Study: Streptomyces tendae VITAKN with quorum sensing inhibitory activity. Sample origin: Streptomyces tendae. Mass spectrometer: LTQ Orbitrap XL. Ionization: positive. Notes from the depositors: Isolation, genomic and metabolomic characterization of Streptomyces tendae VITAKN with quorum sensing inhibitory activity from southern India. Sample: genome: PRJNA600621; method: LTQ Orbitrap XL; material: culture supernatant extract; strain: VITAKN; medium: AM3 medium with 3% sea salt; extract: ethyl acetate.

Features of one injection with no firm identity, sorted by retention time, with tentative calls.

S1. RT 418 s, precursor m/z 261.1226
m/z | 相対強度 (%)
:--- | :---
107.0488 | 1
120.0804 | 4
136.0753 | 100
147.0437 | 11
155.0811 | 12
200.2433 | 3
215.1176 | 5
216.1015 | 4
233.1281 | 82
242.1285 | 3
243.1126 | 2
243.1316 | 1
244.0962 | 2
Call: Likely formula C14H16N2O3 ([M+H]+, ion C14H17N2O3+). Estimated probability 0.73.
Peaks:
  m/z 120.0804 C8H10N+ loss of C6H7NO3
  m/z 136.0753 C8H10NO+ loss of C6H7NO2
  m/z 147.0437 C9H7O2+ loss of C5H10N2O
  m/z 155.0811 C7H11N2O2+ loss of C7H6O
  m/z 215.1176 C13H15N2O+ loss of CH2O2
  m/z 233.1281 C13H17N2O2+ loss of CO
Possible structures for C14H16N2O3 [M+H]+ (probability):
  cyclo(tyrosyl-prolyl), O=C1NC(Cc2ccc(O)cc2)C(=O)N2CCCC12: 0.16
  none of these: 0.84

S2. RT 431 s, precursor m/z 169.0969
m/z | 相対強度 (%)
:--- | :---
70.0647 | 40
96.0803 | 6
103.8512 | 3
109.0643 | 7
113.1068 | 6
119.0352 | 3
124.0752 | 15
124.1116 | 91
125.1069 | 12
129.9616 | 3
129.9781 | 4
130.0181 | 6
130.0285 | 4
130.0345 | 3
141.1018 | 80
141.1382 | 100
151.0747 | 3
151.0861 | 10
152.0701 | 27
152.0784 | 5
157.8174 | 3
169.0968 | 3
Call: Likely formula C8H12N2O2 ([M+H]+, ion C8H13N2O2+). Much of the strong signal is not assigned to this ion.

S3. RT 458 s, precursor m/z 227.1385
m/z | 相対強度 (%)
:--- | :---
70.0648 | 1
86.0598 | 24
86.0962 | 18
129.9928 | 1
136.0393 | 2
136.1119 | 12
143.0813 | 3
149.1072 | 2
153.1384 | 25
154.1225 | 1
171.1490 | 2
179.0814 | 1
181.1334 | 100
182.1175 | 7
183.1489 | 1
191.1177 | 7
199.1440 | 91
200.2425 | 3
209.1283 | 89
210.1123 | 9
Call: Likely formula C11H18N2O3 ([M+H]+, ion C11H19N2O3+). Estimated probability 0.78.
Peaks:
  m/z 86.0598 C4H8NO+ loss of C7H11NO2
  m/z 86.0962 C5H12N+ loss of C6H7NO3
  m/z 136.1119 C9H14N+ loss of C2H5NO3
  m/z 153.1384 C9H17N2+ loss of C2H2O3
  m/z 181.1334 C10H17N2O+ loss of CH2O2
  m/z 182.1175 C10H16NO2+ loss of CH3NO
  m/z 191.1177 C11H15N2O+ loss of 2 H2O
  m/z 199.1440 C10H19N2O2+ loss of CO
  m/z 209.1283 C11H17N2O2+ loss of H2O
  m/z 210.1123 C11H16NO3+ loss of NH3

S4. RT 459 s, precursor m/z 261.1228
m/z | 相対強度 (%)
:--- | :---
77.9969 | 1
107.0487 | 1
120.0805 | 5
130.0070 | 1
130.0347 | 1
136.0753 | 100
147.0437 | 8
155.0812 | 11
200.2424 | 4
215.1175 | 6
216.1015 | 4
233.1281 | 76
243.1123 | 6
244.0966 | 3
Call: Likely formula C14H16N2O3 ([M+H]+, ion C14H17N2O3+). Estimated probability 0.73.
Peaks:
  m/z 120.0805 C8H10N+ loss of C6H7NO3
  m/z 136.0753 C8H10NO+ loss of C6H7NO2
  m/z 147.0437 C9H7O2+ loss of C5H10N2O
  m/z 155.0812 C7H11N2O2+ loss of C7H6O
  m/z 215.1175 C13H15N2O+ loss of CH2O2
  m/z 233.1281 C13H17N2O2+ loss of CO
  m/z 243.1123 C14H15N2O2+ loss of H2O
Possible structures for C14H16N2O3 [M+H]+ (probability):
  cyclo(tyrosyl-prolyl), O=C1NC(Cc2ccc(O)cc2)C(=O)N2CCCC12: 0.16
  none of these: 0.84

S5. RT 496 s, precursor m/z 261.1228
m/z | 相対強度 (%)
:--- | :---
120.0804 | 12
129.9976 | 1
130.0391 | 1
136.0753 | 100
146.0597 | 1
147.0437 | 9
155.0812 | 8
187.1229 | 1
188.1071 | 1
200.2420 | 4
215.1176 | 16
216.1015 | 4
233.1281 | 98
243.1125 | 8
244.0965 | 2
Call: Likely formula C14H16N2O3 ([M+H]+, ion C14H17N2O3+). Estimated probability 0.72.
Peaks:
  m/z 120.0804 C8H10N+ loss of C6H7NO3
  m/z 136.0753 C8H10NO+ loss of C6H7NO2
  m/z 147.0437 C9H7O2+ loss of C5H10N2O
  m/z 155.0812 C7H11N2O2+ loss of C7H6O
  m/z 215.1176 C13H15N2O+ loss of CH2O2
  m/z 216.1015 C13H14NO2+ loss of CH3NO
  m/z 233.1281 C13H17N2O2+ loss of CO
  m/z 243.1125 C14H15N2O2+ loss of H2O
Possible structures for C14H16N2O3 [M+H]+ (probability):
  cyclo(tyrosyl-prolyl), O=C1NC(Cc2ccc(O)cc2)C(=O)N2CCCC12: 0.15
  none of these: 0.85

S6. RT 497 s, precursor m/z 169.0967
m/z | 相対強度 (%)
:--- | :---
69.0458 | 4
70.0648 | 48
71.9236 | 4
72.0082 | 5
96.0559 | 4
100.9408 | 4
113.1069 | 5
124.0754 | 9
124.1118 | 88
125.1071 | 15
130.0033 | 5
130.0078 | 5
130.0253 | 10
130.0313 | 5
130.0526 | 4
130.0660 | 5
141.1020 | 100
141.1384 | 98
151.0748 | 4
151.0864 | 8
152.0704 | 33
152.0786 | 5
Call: Likely formula C8H12N2O2 ([M+H]+, ion C8H13N2O2+). Likely class: Carboxylic acids and derivatives. Estimated probability 0.73.
Peaks:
  m/z 70.0648 C4H8N+ loss of C4H5NO2
  m/z 72.0082 C2H2NO2+ loss of C6H11N
  m/z 113.1069 C6H13N2+ loss of C2O2
  m/z 124.0754 C7H10NO+ loss of CH3NO
  m/z 125.1071 C7H13N2+ loss of CO2
  m/z 141.1020 C7H13N2O+ loss of CO
  m/z 151.0864 C8H11N2O+ loss of H2O
  m/z 152.0704 C8H10NO2+ loss of NH3
Possible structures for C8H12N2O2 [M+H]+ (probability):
  Cyclo(-Ala-Pro), CC1N=C(O)C2CCCN2C1=O: 0.32
  none of these: 0.68

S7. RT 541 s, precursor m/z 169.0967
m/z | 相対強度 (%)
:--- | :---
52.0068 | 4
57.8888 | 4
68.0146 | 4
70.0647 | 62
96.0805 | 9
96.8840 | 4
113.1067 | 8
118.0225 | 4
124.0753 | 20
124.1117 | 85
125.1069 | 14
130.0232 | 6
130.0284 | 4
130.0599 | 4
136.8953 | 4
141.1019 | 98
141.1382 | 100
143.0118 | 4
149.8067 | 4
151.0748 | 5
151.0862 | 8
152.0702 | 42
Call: Likely formula C8H12N2O2 ([M+H]+, ion C8H13N2O2+). Estimated probability 0.74.
Peaks:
  m/z 70.0647 C4H8N+ loss of C4H5NO2
  m/z 96.0805 C6H10N+ loss of C2H3NO2
  m/z 113.1067 C6H13N2+ loss of C2O2
  m/z 124.0753 C7H10NO+ loss of CH3NO
  m/z 125.1069 C7H13N2+ loss of CO2
  m/z 141.1019 C7H13N2O+ loss of CO
  m/z 151.0862 C8H11N2O+ loss of H2O
  m/z 152.0702 C8H10NO2+ loss of NH3
Possible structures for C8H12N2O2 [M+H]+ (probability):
  Cyclo(-Ala-Pro), CC1N=C(O)C2CCCN2C1=O: 0.32
  none of these: 0.68

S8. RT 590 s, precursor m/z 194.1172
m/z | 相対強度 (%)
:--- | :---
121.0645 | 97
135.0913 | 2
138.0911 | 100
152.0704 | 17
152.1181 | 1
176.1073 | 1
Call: Likely formula C11H15NO2 ([M+H]+, ion C11H16NO2+). Likely class: Phenols. Estimated probability 0.87.
Peaks:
  m/z 121.0645 C8H9O+ loss of C3H7NO
  m/z 138.0911 C8H12NO+ loss of C3H4O
  m/z 152.0704 C8H10NO2+ loss of C3H6
Possible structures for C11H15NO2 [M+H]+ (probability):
  N-[2-(4-hydroxyphenyl)ethyl]propanamide, CCC(=O)NCCc1ccc(O)cc1: 0.13
  none of these: 0.87

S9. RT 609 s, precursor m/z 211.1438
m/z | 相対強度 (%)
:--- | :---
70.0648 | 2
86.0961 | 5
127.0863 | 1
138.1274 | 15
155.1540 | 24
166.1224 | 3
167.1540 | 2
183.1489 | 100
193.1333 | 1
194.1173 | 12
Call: Likely formula C11H18N2O2 ([M+H]+, ion C11H19N2O2+). Estimated probability 0.86.
Peaks:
  m/z 86.0961 C5H12N+ loss of C6H7NO2
  m/z 138.1274 C9H16N+ loss of C2H3NO2
  m/z 155.1540 C9H19N2+ loss of C2O2
  m/z 183.1489 C10H19N2O+ loss of CO
  m/z 194.1173 C11H16NO2+ loss of NH3

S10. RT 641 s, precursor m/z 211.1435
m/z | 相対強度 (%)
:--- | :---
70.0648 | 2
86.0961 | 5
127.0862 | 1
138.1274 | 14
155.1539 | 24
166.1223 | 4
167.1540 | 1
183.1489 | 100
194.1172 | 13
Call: Likely formula C11H18N2O2 ([M+H]+, ion C11H19N2O2+). Estimated probability 0.86.
Peaks:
  m/z 86.0961 C5H12N+ loss of C6H7NO2
  m/z 138.1274 C9H16N+ loss of C2H3NO2
  m/z 155.1539 C9H19N2+ loss of C2O2
  m/z 183.1489 C10H19N2O+ loss of CO
  m/z 194.1172 C11H16NO2+ loss of NH3

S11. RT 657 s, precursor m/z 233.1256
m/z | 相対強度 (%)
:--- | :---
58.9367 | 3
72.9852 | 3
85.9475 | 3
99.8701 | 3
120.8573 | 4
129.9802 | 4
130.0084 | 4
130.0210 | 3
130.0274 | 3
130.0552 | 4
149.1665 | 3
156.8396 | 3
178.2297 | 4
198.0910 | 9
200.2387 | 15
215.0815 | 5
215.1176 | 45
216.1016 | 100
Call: Composition C11H18N2NaO2+; not identified further. Another ion of the same compound would help confirm this.

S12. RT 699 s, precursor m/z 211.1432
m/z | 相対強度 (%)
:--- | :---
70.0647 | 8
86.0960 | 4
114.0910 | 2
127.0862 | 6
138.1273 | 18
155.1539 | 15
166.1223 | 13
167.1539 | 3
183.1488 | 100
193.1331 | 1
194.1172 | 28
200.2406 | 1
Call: Likely formula C11H18N2O2 ([M+H]+, ion C11H19N2O2+). Likely class: Carboxylic acids and derivatives. Estimated probability 0.86.
Peaks:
  m/z 70.0647 C4H8N+ loss of C7H11NO2
  m/z 127.0862 C6H11N2O+ loss of C5H8O
  m/z 138.1273 C9H16N+ loss of C2H3NO2
  m/z 155.1539 C9H19N2+ loss of C2O2
  m/z 166.1223 C10H16NO+ loss of CH3NO
  m/z 183.1488 C10H19N2O+ loss of CO
  m/z 194.1172 C11H16NO2+ loss of NH3

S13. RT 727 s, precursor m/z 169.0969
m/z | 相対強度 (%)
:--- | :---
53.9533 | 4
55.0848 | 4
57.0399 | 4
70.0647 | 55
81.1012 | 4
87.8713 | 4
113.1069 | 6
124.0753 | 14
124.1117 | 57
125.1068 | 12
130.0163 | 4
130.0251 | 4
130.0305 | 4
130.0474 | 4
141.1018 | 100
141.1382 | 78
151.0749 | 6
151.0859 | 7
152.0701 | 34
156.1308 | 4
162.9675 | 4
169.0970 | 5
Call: Likely formula C8H12N2O2 ([M+H]+, ion C8H13N2O2+). Estimated probability 0.74.
Peaks:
  m/z 70.0647 C4H8N+ loss of C4H5NO2
  m/z 113.1069 C6H13N2+ loss of C2O2
  m/z 124.0753 C7H10NO+ loss of CH3NO
  m/z 125.1068 C7H13N2+ loss of CO2
  m/z 141.1018 C7H13N2O+ loss of CO
  m/z 151.0859 C8H11N2O+ loss of H2O
  m/z 152.0701 C8H10NO2+ loss of NH3
  m/z 169.0970 C8H13N2O2+ (precursor)
Possible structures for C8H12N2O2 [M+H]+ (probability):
  Cyclo(-Ala-Pro), CC1N=C(O)C2CCCN2C1=O: 0.32
  none of these: 0.68

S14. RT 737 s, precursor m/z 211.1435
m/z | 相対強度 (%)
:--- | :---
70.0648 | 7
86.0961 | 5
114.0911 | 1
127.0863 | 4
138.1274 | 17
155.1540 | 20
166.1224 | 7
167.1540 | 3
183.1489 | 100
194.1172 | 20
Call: Likely formula C11H18N2O2 ([M+H]+, ion C11H19N2O2+). Estimated probability 0.86.
Peaks:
  m/z 70.0648 C4H8N+ loss of C7H11NO2
  m/z 86.0961 C5H12N+ loss of C6H7NO2
  m/z 138.1274 C9H16N+ loss of C2H3NO2
  m/z 155.1540 C9H19N2+ loss of C2O2
  m/z 166.1224 C10H16NO+ loss of CH3NO
  m/z 183.1489 C10H19N2O+ loss of CO
  m/z 194.1172 C11H16NO2+ loss of NH3

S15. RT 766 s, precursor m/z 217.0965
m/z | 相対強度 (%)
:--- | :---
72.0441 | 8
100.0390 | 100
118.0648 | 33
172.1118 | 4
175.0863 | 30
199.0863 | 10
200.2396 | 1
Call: [M+H]+ of C12H12N2O2; best candidate, uncertain: N-Acetyl-beta-oxotryptamine, CC(=O)NCC(=O)c1c[nH]c2ccccc12. Estimated probability 0.51.
Peaks:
  m/z 72.0441 C3H6NO+ loss of C9H7NO
  m/z 100.0390 C4H6NO2+ loss of C8H7N
  m/z 118.0648 C8H8N+ loss of C4H5NO2
  m/z 175.0863 C10H11N2O+ loss of C2H2O
  m/z 199.0863 C12H11N2O+ loss of H2O
Possible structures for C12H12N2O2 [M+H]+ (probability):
  N-Acetyl-beta-oxotryptamine, CC(=O)NCC(=O)c1c[nH]c2ccccc12: 0.51
  C#Cc1ccccc1NC(=O)CNC(C)=O (in silico): 0.05
  none of these: 0.44

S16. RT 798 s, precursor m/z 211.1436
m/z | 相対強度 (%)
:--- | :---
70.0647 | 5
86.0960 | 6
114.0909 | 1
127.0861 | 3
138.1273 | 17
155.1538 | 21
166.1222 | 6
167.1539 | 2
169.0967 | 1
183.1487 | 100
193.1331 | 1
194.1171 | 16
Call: Likely formula C11H18N2O2 ([M+H]+, ion C11H19N2O2+). Estimated probability 0.86.
Peaks:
  m/z 70.0647 C4H8N+ loss of C7H11NO2
  m/z 86.0960 C5H12N+ loss of C6H7NO2
  m/z 138.1273 C9H16N+ loss of C2H3NO2
  m/z 155.1538 C9H19N2+ loss of C2O2
  m/z 166.1222 C10H16NO+ loss of CH3NO
  m/z 183.1487 C10H19N2O+ loss of CO
  m/z 194.1171 C11H16NO2+ loss of NH3

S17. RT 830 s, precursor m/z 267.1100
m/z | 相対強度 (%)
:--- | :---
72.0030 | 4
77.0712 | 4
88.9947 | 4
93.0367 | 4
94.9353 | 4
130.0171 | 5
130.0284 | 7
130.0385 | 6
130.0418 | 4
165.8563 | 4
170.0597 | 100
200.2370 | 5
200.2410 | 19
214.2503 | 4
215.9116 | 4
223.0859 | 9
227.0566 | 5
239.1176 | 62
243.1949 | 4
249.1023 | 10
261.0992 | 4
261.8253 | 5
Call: Ion formula probably C16H15N2O2+. Another ion of the same compound would help confirm this. Estimated probability 0.62.
Peaks:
  m/z 170.0597 C11H8NO+ loss of C5H7NO
  m/z 223.0859 C14H11N2O+ loss of C2H4O
  m/z 239.1176 C15H15N2O+ loss of CO
  m/z 249.1023 C16H13N2O+ loss of H2O

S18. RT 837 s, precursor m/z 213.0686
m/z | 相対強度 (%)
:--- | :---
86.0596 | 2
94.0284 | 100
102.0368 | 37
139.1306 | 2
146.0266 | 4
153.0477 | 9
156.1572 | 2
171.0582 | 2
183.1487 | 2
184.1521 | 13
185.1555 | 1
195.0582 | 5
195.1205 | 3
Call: Tentatively S-(2-acetamidoethyl) 1H-pyrrole-2-carbothioate, CC(=O)NCCSC(=O)c1ccc[nH]1 or a related isomer (C9H12N2O2S, [M+H]+). Estimated probability 0.51.
Peaks:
  m/z 94.0284 C5H4NO+ loss of C4H9NOS
  m/z 102.0368 C4H8NS+ loss of C5H5NO2
  m/z 146.0266 C5H8NO2S+ loss of C4H5N
  m/z 153.0477 C7H9N2S+ loss of C2H4O2
  m/z 195.0582 C9H11N2OS+ loss of H2O
Possible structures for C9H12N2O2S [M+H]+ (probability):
  S-(2-acetamidoethyl) 1H-pyrrole-2-carbothioate, CC(=O)NCCSC(=O)c1ccc[nH]1: 0.35
  none of these: 0.65

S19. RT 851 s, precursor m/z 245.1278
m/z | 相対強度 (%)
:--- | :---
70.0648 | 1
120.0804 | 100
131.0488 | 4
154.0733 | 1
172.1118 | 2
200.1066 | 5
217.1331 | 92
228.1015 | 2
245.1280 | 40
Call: Tentatively cyclo(L-Phe-D-Pro), O=C1NC(Cc2ccccc2)C(=O)N2CCCC12 or a related isomer (C14H16N2O2, [M+H]+). Likely class: Carboxylic acids and derivatives. Estimated probability 0.66.
Peaks:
  m/z 120.0804 C8H10N+ loss of C6H7NO2
  m/z 200.1066 C13H14NO+ loss of CH3NO
  m/z 217.1331 C13H17N2O+ loss of CO
  m/z 245.1280 C14H17N2O2+ (precursor)
Possible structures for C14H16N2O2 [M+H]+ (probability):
  cyclo(L-Phe-D-Pro), O=C1NC(Cc2ccccc2)C(=O)N2CCCC12: 0.48
  none of these: 0.52

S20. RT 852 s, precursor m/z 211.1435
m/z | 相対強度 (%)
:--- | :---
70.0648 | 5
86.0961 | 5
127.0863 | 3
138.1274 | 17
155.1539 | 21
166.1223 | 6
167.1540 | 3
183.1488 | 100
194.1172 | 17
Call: Likely formula C11H18N2O2 ([M+H]+, ion C11H19N2O2+). Estimated probability 0.86.
Peaks:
  m/z 70.0648 C4H8N+ loss of C7H11NO2
  m/z 86.0961 C5H12N+ loss of C6H7NO2
  m/z 138.1274 C9H16N+ loss of C2H3NO2
  m/z 155.1539 C9H19N2+ loss of C2O2
  m/z 166.1223 C10H16NO+ loss of CH3NO
  m/z 183.1488 C10H19N2O+ loss of CO
  m/z 194.1172 C11H16NO2+ loss of NH3

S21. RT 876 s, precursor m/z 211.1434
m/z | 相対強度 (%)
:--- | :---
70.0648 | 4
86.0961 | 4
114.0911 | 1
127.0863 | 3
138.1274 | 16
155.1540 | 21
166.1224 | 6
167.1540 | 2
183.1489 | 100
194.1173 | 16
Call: Likely formula C11H18N2O2 ([M+H]+, ion C11H19N2O2+). Estimated probability 0.86.
Peaks:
  m/z 70.0648 C4H8N+ loss of C7H11NO2
  m/z 86.0961 C5H12N+ loss of C6H7NO2
  m/z 138.1274 C9H16N+ loss of C2H3NO2
  m/z 155.1540 C9H19N2+ loss of C2O2
  m/z 166.1224 C10H16NO+ loss of CH3NO
  m/z 183.1489 C10H19N2O+ loss of CO
  m/z 194.1173 C11H16NO2+ loss of NH3

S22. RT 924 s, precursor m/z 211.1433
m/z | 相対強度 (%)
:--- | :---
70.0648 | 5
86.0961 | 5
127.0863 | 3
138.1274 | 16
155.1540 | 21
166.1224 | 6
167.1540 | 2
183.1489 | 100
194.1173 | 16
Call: Likely formula C11H18N2O2 ([M+H]+, ion C11H19N2O2+). Estimated probability 0.86.
Peaks:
  m/z 70.0648 C4H8N+ loss of C7H11NO2
  m/z 86.0961 C5H12N+ loss of C6H7NO2
  m/z 138.1274 C9H16N+ loss of C2H3NO2
  m/z 155.1540 C9H19N2+ loss of C2O2
  m/z 166.1224 C10H16NO+ loss of CH3NO
  m/z 183.1489 C10H19N2O+ loss of CO
  m/z 194.1173 C11H16NO2+ loss of NH3
